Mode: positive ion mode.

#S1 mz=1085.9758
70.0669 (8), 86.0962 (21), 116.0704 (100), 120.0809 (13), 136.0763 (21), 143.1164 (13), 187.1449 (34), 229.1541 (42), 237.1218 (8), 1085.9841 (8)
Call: Fragments with one fitting formula: 120.0809 C8H10N+, 116.0704 C5H10NO2+, 86.0962 C5H12N+. Often a marker: 86.0962 (leucine or isoleucine immonium); isomers are possible. No confident formula. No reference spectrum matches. Observed at 283 s.

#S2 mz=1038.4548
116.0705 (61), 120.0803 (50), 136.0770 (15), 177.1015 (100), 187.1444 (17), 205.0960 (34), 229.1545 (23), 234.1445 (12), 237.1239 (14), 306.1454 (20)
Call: Fragments with one fitting formula: 120.0803 C8H10N+, 116.0705 C5H10NO2+. Often a marker: 120.0803 (phenylalanine immonium); isomers are possible. No confident formula. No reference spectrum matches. Observed at 289 s.

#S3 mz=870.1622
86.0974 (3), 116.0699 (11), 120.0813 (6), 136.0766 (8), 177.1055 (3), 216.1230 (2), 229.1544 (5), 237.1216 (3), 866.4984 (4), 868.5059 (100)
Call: Fragments with one fitting formula: 120.0813 C8H10N+, 116.0699 C5H10NO2+. No confident formula. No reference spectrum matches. Observed at 291 s.

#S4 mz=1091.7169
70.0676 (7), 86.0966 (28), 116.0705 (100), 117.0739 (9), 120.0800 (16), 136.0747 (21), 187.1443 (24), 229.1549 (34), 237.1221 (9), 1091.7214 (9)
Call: Fragments with one fitting formula: 120.0800 C8H10N+, 116.0705 C5H10NO2+, 86.0966 C5H12N+. Often a marker: 120.0800 (phenylalanine immonium), 86.0966 (leucine or isoleucine immonium); isomers are possible. No confident formula. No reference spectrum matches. Observed at 287 s.

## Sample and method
Species: Solanum tuberosum
Mass spectrometer: maXis
Preparation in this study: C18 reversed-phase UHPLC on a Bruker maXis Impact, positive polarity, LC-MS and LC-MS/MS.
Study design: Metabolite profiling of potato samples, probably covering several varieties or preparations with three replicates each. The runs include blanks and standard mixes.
This injection: method: C18 RP-UHPLC, positive mode, maXis Impact
Data set: Food potato 2018
Keywords: Food, potato
MassIVE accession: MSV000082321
